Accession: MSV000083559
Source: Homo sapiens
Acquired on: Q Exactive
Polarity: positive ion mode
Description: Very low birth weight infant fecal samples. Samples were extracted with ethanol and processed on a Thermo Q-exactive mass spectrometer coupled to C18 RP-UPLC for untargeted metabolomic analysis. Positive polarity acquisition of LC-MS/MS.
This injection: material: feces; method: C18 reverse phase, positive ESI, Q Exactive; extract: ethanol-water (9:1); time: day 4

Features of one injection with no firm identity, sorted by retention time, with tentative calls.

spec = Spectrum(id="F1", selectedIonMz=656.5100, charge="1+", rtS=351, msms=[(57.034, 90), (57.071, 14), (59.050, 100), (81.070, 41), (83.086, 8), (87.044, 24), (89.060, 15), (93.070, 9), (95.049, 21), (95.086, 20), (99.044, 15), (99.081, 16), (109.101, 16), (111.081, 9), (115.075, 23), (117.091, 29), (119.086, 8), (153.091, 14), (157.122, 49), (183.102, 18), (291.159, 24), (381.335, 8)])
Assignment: Ion C37H70NO8+, likely [M+NH4]+ of C37H66O8; structure open. This scan alone may not settle the call. (p = 0.86).
Annotated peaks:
57.034 = C3H5O+
57.071 = C4H9+
59.050 = C3H7O+
81.070 = C6H9+
83.086 = C6H11+
87.044 = C4H7O2+
93.070 = C7H9+
95.049 = C6H7O+
95.086 = C7H11+
99.044 = C5H7O2+
99.081 = C6H11O+
109.101 = C8H13+
111.081 = C7H11O+
115.075 = C6H11O2+
117.091 = C6H13O2+
119.086 = C9H11+
153.091 = C9H13O2+
157.122 = C9H17O2+
183.102 = C10H15O3+
291.159 = C17H23O4+

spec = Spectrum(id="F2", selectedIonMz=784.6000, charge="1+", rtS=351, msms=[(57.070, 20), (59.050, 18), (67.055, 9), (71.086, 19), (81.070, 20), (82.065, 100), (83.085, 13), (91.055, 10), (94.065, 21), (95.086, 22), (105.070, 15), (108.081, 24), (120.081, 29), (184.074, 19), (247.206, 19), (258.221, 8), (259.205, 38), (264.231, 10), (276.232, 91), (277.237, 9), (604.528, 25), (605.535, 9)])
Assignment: Small ions: 120.081 C8H10N+, 108.081 C7H10N+, 105.070 C8H9+, 95.086 C7H11+, 94.065 C6H8N+, 91.055 C7H7+, 83.085 C6H11+, 82.065 C5H8N+, 81.070 C6H9+, 71.086 C5H11+, 67.055 C5H7+, 59.050 C3H7O+, 57.070 C4H9+. Possible markers: 120.081 (phenylalanine immonium).

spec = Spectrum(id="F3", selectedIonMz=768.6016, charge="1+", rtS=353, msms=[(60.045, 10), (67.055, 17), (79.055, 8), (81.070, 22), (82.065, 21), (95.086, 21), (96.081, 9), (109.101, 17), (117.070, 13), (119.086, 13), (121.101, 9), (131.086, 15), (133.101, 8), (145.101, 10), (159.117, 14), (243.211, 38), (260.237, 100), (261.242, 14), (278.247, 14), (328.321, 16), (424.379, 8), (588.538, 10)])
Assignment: Tentatively the lipid HexCer 38:3;O3 (C44H81NO9, [M+H]+). (p = 0.87).
Annotated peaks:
60.045 = C2H6NO+
67.055 = C5H7+
79.055 = C6H7+
81.070 = C6H9+
82.065 = C5H8N+
95.086 = C7H11+
96.081 = C6H10N+
109.101 = C8H13+
117.070 = C9H9+
119.086 = C9H11+
121.101 = C9H13+
131.086 = C10H11+
133.101 = C10H13+
145.101 = C11H13+
159.117 = C12H15+
243.211 = C18H27+
260.237 = C18H30N+
278.247 = C18H32NO+
328.321 = C20H42NO2+
424.379 = C26H50NO3+
588.538 = C38H70NO3+

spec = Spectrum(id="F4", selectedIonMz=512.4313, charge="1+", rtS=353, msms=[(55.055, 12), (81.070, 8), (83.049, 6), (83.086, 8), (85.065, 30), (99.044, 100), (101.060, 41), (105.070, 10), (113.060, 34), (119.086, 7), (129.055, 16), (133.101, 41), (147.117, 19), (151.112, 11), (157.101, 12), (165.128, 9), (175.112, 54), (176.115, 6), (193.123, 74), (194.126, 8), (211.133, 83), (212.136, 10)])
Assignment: Ion C30H58NO5+, likely [M+NH4]+ of C30H54O5; structure open. (p = 0.78).
Annotated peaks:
55.055 = C4H7+
81.070 = C6H9+
83.049 = C5H7O+
83.086 = C6H11+
85.065 = C5H9O+
99.044 = C5H7O2+
101.060 = C5H9O2+
105.070 = C8H9+
113.060 = C6H9O2+
119.086 = C9H11+
129.055 = C6H9O3+
133.101 = C10H13+
147.117 = C11H15+
151.112 = C10H15O+
157.101 = C12H13+
165.128 = C11H17O+
175.112 = C12H15O+
193.123 = C12H17O2+
211.133 = C12H19O3+

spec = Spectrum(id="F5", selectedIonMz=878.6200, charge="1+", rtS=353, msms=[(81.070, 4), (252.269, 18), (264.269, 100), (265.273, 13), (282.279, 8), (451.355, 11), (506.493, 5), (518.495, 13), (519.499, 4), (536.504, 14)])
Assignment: Tentatively the lipid Hex2Cer 34:1;O3 (C46H87NO14, [M+H]+). (p = 0.72).
Annotated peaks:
81.070 = C6H9+
252.269 = C17H34N+
264.269 = C18H34N+
282.279 = C18H36NO+
506.493 = C33H64NO2+
518.495 = C34H64NO2+
536.504 = C34H66NO3+

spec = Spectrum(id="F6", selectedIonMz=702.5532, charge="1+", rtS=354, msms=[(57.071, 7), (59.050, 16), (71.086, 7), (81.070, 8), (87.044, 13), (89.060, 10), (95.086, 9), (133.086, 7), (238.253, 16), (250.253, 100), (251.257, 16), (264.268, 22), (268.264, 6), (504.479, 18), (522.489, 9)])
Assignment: Ion C39H76NO9+, likely [M+H]+ of C39H75NO9; structure open. (p = 0.99).
Annotated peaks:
57.071 = C4H9+
59.050 = C3H7O+
71.086 = C5H11+
81.070 = C6H9+
87.044 = C4H7O2+
95.086 = C7H11+
238.253 = C16H32N+
250.253 = C17H32N+
264.268 = C18H34N+
268.264 = C17H34NO+
504.479 = C33H62NO2+
522.489 = C33H64NO3+

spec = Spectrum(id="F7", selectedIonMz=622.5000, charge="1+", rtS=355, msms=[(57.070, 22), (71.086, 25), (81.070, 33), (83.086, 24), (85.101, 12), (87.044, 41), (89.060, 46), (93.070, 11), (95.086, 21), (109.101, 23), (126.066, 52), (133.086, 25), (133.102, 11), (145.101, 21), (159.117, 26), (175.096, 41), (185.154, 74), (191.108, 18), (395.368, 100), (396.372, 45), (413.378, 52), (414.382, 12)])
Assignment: Small ions: 159.117 C12H15+, 145.101 C11H13+, 133.102 C10H13+, 126.066 C5H8N3O+, 109.101 C8H13+, 95.086 C7H11+, 93.070 C7H9+, 89.060 C4H9O2+, 87.044 C4H7O2+, 85.101 C6H13+, 83.086 C6H11+, 81.070 C6H9+, 71.086 C5H11+, 57.070 C4H9+. Possible markers: 89.060 (polyethylene glycol unit).

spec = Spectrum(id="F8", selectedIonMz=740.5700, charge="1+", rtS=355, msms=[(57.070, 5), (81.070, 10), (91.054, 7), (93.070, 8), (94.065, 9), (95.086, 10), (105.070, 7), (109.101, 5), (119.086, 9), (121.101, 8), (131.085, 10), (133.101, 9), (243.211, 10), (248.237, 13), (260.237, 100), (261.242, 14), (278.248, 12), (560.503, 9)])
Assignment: Tentatively the lipid HexCer 36:3;O3 (C42H77NO9, [M+H]+). (p = 0.73).
Annotated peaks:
57.070 = C4H9+
81.070 = C6H9+
91.054 = C7H7+
93.070 = C7H9+
94.065 = C6H8N+
95.086 = C7H11+
105.070 = C8H9+
109.101 = C8H13+
119.086 = C9H11+
121.101 = C9H13+
131.085 = C10H11+
133.101 = C10H13+
243.211 = C18H27+
248.237 = C17H30N+
260.237 = C18H30N+
278.248 = C18H32NO+
560.503 = C36H66NO3+

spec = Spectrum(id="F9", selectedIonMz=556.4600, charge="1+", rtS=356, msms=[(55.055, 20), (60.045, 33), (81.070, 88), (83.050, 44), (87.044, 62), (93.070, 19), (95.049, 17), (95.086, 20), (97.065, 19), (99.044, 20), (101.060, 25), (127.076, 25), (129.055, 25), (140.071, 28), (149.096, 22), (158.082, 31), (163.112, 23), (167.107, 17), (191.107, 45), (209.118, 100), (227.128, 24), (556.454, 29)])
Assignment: Ion formula probably C32H62NO6+. (p = 0.88).
Annotated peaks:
55.055 = C4H7+
81.070 = C6H9+
83.050 = C5H7O+
87.044 = C4H7O2+
93.070 = C7H9+
95.049 = C6H7O+
95.086 = C7H11+
97.065 = C6H9O+
99.044 = C5H7O2+
101.060 = C5H9O2+
127.076 = C7H11O2+
129.055 = C6H9O3+
149.096 = C10H13O+
158.082 = C7H12NO3+
163.112 = C11H15O+
167.107 = C10H15O2+
191.107 = C12H15O2+
209.118 = C12H17O3+
227.128 = C12H19O4+
556.454 = precursor

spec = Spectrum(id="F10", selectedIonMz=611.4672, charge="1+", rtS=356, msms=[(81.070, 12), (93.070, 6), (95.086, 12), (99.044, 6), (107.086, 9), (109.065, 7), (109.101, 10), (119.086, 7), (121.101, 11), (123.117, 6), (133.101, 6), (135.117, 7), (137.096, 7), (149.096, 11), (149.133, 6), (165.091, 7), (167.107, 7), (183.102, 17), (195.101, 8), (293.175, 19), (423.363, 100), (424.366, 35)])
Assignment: Ion formula probably C39H63O5+. The call may need more than this one scan. (p = 0.56).
Annotated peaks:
81.070 = C6H9+
93.070 = C7H9+
95.086 = C7H11+
99.044 = C5H7O2+
107.086 = C8H11+
109.065 = C7H9O+
109.101 = C8H13+
119.086 = C9H11+
121.101 = C9H13+
123.117 = C9H15+
133.101 = C10H13+
135.117 = C10H15+
137.096 = C9H13O+
149.096 = C10H13O+
149.133 = C11H17+
165.091 = C10H13O2+
167.107 = C10H15O2+
183.102 = C10H15O3+
195.101 = C11H15O3+
293.175 = C17H25O4+
423.363 = C30H47O+

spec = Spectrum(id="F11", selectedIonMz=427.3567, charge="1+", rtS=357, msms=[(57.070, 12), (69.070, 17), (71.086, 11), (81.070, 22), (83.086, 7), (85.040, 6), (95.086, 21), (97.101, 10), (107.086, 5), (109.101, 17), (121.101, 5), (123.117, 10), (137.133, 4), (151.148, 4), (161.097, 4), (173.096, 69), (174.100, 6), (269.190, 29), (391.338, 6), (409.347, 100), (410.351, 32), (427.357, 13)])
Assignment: Ion C29H47O2+, likely [M+H]+ of C29H46O2; structure open. (p = 0.86).
Annotated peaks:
57.070 = C4H9+
69.070 = C5H9+
71.086 = C5H11+
81.070 = C6H9+
83.086 = C6H11+
95.086 = C7H11+
97.101 = C7H13+
107.086 = C8H11+
109.101 = C8H13+
121.101 = C9H13+
123.117 = C9H15+
137.133 = C10H17+
151.148 = C11H19+
161.097 = C11H13O+
173.096 = C12H13O+
269.190 = C19H25O+
391.338 = C29H43+ (2 H2O lost)
409.347 = C29H45O+ (H2O lost)
427.357 = precursor

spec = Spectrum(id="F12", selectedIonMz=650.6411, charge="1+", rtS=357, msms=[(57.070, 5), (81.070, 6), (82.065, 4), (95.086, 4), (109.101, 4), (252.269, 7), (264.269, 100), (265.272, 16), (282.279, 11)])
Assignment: Tentatively the lipid Cer 42:1;O2 (C42H83NO3, [M+H]+). (p = 0.70).
Annotated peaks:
57.070 = C4H9+
81.070 = C6H9+
82.065 = C5H8N+
95.086 = C7H11+
109.101 = C8H13+
252.269 = C17H34N+
264.269 = C18H34N+
282.279 = C18H36NO+

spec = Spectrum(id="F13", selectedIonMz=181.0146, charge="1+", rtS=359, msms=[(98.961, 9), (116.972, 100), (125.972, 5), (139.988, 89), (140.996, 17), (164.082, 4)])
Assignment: Likely inorganic or metal-containing ion. (p = 0.80)

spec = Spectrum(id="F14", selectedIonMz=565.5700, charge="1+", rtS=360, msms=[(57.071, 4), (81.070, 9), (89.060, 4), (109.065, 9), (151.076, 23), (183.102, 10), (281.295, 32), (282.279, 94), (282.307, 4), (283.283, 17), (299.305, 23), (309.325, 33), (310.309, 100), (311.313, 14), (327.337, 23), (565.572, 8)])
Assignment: Likely N-[2-(hexadecanoylamino)ethyl]octadecanamide, CCCCCCCCCCCCCCCCCC(=O)NCCNC(=O)CCCCCCCCCCCCCCC or a close isomer (C36H72N2O2, [M+H]+). (p = 0.71).
Annotated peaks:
57.071 = C4H9+
81.070 = C6H9+
109.065 = C7H9O+
151.076 = C9H11O2+
281.295 = C18H37N2+
282.279 = C18H36NO+
299.305 = C18H39N2O+
309.325 = C20H41N2+
310.309 = C20H40NO+
327.337 = C20H43N2O+
565.572 = precursor
Structure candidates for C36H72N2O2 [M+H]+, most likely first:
N-[2-(hexadecanoylamino)ethyl]octadecanamide, CCCCCCCCCCCCCCCCCC(=O)NCCNC(=O)CCCCCCCCCCCCCCC, p=71%
something else, p=29%

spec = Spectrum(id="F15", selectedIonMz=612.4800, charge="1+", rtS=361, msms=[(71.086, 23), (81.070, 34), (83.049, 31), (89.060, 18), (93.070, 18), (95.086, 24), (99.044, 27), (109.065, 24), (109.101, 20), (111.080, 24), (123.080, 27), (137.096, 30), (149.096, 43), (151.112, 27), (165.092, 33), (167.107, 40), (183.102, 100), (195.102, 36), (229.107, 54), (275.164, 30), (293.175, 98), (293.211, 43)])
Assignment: Ion formula probably C35H66NO7+. (p = 0.58).
Annotated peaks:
71.086 = C5H11+
81.070 = C6H9+
83.049 = C5H7O+
93.070 = C7H9+
95.086 = C7H11+
99.044 = C5H7O2+
109.065 = C7H9O+
109.101 = C8H13+
111.080 = C7H11O+
123.080 = C8H11O+
137.096 = C9H13O+
149.096 = C10H13O+
151.112 = C10H15O+
165.092 = C10H13O2+
167.107 = C10H15O2+
183.102 = C10H15O3+
195.102 = C11H15O3+
229.107 = C11H17O5+
275.164 = C17H23O3+
293.175 = C17H25O4+
293.211 = C18H29O3+

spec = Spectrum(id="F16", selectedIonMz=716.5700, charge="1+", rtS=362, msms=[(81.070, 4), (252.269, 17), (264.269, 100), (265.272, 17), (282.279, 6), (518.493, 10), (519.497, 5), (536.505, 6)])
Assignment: Likely the lipid HexCer 34:1;O3 (C40H77NO9, [M+H]+). (p = 0.73).
Annotated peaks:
81.070 = C6H9+
252.269 = C17H34N+
264.269 = C18H34N+
282.279 = C18H36NO+
518.493 = C34H64NO2+
536.505 = C34H66NO3+

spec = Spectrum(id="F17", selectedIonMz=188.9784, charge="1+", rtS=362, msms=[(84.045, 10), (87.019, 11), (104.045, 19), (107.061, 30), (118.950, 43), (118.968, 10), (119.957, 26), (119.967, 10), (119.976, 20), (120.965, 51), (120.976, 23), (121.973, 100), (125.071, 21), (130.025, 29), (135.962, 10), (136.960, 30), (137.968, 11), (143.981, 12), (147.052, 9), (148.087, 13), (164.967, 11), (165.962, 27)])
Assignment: Likely inorganic or metal-containing ion. (p = 0.80)

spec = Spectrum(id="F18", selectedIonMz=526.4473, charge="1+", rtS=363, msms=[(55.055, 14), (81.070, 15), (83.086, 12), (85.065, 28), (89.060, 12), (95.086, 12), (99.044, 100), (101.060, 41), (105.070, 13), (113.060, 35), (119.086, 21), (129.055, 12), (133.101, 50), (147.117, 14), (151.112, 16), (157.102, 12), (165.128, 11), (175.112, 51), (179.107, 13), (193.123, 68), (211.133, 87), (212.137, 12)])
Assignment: Formula candidates: C31H60NO5+ 0.87. Under C31H60NO5+: assigned ions: 211.133 C12H19O3+, 193.123 C12H17O2+, 179.107 C11H15O2+, 175.112 C12H15O+, 165.128 C11H17O+, 157.102 C12H13+, 151.112 C10H15O+, 147.117 C11H15+, 133.101 C10H13+, 129.055 C6H9O3+, 119.086 C9H11+, 113.060 C6H9O2+, 105.070 C8H9+, 101.060 C5H9O2+, 99.044 C5H7O2+, 95.086 C7H11+, 85.065 C5H9O+, 83.086 C6H11+, 81.070 C6H9+, 55.055 C4H7+.

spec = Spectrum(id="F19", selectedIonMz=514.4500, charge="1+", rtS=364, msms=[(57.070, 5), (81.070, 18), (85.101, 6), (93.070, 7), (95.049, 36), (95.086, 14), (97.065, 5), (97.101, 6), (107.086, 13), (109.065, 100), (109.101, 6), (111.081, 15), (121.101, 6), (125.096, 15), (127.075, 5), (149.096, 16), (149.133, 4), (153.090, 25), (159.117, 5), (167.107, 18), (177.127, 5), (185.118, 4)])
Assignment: Formula candidates: C30H60NO5+ 0.52. If right, neutral C30H56O5, [M+NH4]+. Under C30H60NO5+: peaks explained: 185.118 C10H17O3+, 177.127 C12H17O+, 167.107 C10H15O2+, 159.117 C12H15+, 153.090 C9H13O2+, 149.133 C11H17+, 149.096 C10H13O+, 127.075 C7H11O2+, 125.096 C8H13O+, 121.101 C9H13+, 111.081 C7H11O+, 109.101 C8H13+, 109.065 C7H9O+, 107.086 C8H11+, 97.101 C7H13+, 97.065 C6H9O+, 95.086 C7H11+, 95.049 C6H7O+, 93.070 C7H9+, 85.101 C6H13+, 81.070 C6H9+, 57.070 C4H9+.

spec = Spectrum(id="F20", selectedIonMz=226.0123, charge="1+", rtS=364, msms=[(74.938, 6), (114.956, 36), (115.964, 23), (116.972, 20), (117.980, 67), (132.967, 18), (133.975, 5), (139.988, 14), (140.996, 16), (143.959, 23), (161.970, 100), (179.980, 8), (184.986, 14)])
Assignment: Likely inorganic or metal-containing ion. (p = 0.80)

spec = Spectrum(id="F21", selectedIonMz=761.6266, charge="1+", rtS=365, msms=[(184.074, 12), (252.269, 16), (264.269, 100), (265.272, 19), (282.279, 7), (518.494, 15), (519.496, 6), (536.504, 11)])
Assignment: Tentatively the lipid HexCer 36:1;O3 (C42H81NO9, [M+NH4]+). (p = 0.53).
Annotated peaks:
184.074 = C9H12O4+•
252.269 = C17H34N+
264.269 = C18H34N+
282.279 = C18H36NO+
536.504 = C34H66NO3+

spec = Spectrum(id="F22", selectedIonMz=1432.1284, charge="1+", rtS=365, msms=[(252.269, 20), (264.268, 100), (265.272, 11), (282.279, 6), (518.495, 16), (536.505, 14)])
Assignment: Ion formula probably C80H155N2O18+. (p = 0.54).
Annotated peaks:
252.269 = C17H34N+
264.268 = C18H34N+
282.279 = C18H36NO+
518.495 = C34H64NO2+
